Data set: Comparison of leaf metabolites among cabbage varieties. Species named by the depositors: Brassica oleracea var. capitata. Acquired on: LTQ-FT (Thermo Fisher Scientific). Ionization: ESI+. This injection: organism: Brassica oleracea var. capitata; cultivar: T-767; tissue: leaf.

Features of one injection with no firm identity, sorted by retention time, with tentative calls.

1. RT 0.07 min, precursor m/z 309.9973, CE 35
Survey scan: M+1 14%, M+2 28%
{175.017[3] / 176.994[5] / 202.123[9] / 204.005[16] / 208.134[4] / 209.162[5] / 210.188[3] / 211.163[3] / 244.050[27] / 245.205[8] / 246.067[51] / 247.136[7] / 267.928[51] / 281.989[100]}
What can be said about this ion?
Likely inorganic or metal-containing ion. A better scan would help confirm this.

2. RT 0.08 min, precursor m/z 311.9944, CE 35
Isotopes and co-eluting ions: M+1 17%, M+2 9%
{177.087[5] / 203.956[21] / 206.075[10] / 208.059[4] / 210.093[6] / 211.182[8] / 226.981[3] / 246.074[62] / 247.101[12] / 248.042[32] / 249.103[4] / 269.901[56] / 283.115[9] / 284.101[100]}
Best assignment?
Likely inorganic or metal-containing ion. A better scan would help confirm this.

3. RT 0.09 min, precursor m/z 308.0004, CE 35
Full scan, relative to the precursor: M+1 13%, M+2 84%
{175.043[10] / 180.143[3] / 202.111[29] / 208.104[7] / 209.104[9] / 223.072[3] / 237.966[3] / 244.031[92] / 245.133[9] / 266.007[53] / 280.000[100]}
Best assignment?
Likely inorganic or metal-containing ion. A better scan would help confirm this.

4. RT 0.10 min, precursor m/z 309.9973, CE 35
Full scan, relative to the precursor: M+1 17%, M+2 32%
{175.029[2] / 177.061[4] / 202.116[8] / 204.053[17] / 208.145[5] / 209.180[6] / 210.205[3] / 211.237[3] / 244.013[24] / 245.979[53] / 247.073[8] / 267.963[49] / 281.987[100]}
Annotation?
Likely inorganic or metal-containing ion. A better scan would help confirm this.

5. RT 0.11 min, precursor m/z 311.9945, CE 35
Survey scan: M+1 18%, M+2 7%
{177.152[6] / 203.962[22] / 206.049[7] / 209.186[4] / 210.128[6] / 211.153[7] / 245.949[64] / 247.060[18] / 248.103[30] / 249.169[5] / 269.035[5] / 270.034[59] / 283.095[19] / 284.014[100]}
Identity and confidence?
Likely inorganic or metal-containing ion. A better scan would help confirm this.

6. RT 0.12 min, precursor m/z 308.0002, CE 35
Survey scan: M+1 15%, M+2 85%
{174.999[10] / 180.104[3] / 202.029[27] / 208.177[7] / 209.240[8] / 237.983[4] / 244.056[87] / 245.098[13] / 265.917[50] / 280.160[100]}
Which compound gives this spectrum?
Likely inorganic or metal-containing ion. A better scan would help confirm this.

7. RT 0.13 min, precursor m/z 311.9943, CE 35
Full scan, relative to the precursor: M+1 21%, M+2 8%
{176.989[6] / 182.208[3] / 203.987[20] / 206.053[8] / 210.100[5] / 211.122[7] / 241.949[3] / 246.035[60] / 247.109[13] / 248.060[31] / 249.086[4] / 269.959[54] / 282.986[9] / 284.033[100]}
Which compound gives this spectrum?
Likely inorganic or metal-containing ion. A better scan would help confirm this.

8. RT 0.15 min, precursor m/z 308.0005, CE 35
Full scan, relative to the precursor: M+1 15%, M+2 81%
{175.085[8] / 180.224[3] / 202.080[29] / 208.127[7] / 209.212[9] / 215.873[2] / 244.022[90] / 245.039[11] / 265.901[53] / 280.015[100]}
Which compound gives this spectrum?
Likely inorganic or metal-containing ion. A better scan would help confirm this.
